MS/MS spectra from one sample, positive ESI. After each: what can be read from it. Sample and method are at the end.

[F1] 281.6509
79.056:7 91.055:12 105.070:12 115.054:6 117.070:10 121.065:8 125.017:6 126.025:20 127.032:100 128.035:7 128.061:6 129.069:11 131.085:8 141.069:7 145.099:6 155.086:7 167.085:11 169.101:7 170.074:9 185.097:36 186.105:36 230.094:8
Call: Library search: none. No confident formula. RT = 228 s

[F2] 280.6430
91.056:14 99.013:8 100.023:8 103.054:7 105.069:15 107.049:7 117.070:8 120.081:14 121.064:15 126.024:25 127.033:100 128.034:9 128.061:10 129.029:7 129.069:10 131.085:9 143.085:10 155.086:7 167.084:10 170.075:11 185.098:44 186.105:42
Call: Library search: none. No confident formula. RT = 230 s

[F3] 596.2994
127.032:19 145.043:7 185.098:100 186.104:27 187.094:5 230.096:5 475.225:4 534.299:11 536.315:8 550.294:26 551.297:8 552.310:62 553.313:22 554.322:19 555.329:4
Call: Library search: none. No confident formula. Mass differences fit CO2 to 552.310, CH2O2 to 550.294. RT = 231 s

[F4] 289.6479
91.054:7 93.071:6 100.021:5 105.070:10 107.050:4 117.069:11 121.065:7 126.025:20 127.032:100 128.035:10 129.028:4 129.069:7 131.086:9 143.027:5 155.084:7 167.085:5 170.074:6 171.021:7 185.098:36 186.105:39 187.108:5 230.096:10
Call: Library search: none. No confident formula. RT = 235 s

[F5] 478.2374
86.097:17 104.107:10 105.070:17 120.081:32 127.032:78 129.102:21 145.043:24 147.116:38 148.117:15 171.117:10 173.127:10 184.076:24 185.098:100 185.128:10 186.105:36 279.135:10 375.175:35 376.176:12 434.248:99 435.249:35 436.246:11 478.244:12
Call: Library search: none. Tentative formulas, best first: C24H36N3O5S+ (77% of fragment height). Mass differences fit CO2 to 434.248. Low-mass fragments fit 171.117 C13H15+, 147.116 C11H15+, 120.081 C8H10N+, 105.070 C8H9+, 104.107 C5H14NO+. RT = 238 s

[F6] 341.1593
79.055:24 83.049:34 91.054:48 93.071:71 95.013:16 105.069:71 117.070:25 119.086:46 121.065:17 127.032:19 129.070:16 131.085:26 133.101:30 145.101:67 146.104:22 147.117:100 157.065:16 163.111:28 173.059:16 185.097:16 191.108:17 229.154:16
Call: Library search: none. No confident formula. Low-mass fragments fit 147.117 C11H15+, 145.101 C11H13+, 133.101 C10H13+, 131.085 C10H11+, 129.070 C10H9+, 119.086 C9H11+, 117.070 C9H9+, 105.069 C8H9+, 95.013 C5H3O2+, 91.054 C7H7+, 83.049 C5H7O+, 79.055 C6H7+. RT = 241 s

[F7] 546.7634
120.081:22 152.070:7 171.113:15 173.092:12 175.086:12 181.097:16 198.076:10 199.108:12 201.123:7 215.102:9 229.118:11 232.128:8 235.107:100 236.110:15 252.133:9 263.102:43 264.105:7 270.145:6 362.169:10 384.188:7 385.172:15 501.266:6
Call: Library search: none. No confident formula. Low-mass fragments fit 173.092 C7H13N2O3+, 120.081 C8H10N+. RT = 244 s

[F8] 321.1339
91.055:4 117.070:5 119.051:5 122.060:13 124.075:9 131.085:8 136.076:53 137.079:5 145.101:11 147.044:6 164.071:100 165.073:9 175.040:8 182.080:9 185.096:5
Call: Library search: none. No confident formula. Mass differences fit C6H8O6 to 145.101. Low-mass fragments fit 145.101 C11H13+, 131.085 C10H11+, 122.060 C7H8NO+. RT = 249 s

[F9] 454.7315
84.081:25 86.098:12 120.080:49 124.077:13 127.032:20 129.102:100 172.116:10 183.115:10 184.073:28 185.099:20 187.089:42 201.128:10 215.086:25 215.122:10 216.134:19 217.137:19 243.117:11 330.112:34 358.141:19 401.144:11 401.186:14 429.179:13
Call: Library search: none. No confident formula. Low-mass fragments fit 129.102 C6H13N2O+, 120.080 C8H10N+, 84.081 C5H10N+. RT = 252 s

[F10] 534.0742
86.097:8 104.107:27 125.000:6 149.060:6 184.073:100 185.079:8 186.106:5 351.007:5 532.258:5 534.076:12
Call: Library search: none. No confident formula. Low-mass fragments fit 104.107 C5H14NO+, 86.097 C5H12N+. RT = 262 s

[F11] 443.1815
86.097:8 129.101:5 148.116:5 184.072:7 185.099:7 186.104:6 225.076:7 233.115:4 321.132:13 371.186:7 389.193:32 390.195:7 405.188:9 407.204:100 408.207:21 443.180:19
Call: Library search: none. No confident formula. Mass differences fit HCl to 407.204. Low-mass fragments fit 86.097 C5H12N+. RT = 265 s

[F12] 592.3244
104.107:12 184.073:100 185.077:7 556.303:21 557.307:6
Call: Tentative composition C28H51NO10P+. This ion alone may not settle the call. RT = 270 s.
Peak formulas, by exact mass: 104.107 C5H14NO+ | 184.073 C5H15NO4P+ | 556.303 C28H47NO8P+ loss of 2 H2O

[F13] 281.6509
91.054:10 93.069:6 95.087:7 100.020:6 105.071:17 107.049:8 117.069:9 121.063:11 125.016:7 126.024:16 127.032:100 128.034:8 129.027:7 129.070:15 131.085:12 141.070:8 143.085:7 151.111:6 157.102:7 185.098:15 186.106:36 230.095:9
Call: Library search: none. No confident formula. RT = 273 s

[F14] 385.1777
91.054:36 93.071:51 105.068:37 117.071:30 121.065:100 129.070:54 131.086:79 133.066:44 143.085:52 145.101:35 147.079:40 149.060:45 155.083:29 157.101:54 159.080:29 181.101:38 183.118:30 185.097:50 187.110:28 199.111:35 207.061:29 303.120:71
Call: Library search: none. No confident formula. Low-mass fragments fit 157.101 C12H13+, 145.101 C11H13+, 129.070 C10H9+, 121.065 C8H9O+, 93.071 C7H9+, 91.054 C7H7+. RT = 275 s

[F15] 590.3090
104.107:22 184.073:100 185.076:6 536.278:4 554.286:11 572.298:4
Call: Tentative composition C28H49NO10P+. RT = 275 s.
Peak formulas, by exact mass: 104.107 C5H14NO+ | 184.073 C5H15NO4P+ | 536.278 C28H43NO7P+ loss of 3 H2O | 554.286 C28H45NO8P+ loss of 2 H2O | 572.298 C28H47NO9P+ loss of H2O
Possible structures (probability): 2-(prostaglandin G2)-glycero-3-phosphocholine, CCCCCC(C=CC1C2CC(OO2)C1CC=CCCCC(=O)OC(CO)COP(=O)([O-])OCC[N+](C)(C)C)OO as [M+H-H2O]+, p=0.07 | CCC=CCC(O)C=CC1C2CC(OO2)C1CC=CCCCC(=O)OC(CO)COP(=O)([O-])OCC[N+](C)(C)C as [M+H]+ (in silico), p=0.04 | something else, p=0.89

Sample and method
Organism or sample type: Halymenia
Instrument: maXis
Preparation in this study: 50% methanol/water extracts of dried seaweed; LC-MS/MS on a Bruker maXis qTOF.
This injection: extract: 50% methanol/water; material: seaweed thallus
Study: Macroalgae samples from Kona, HI
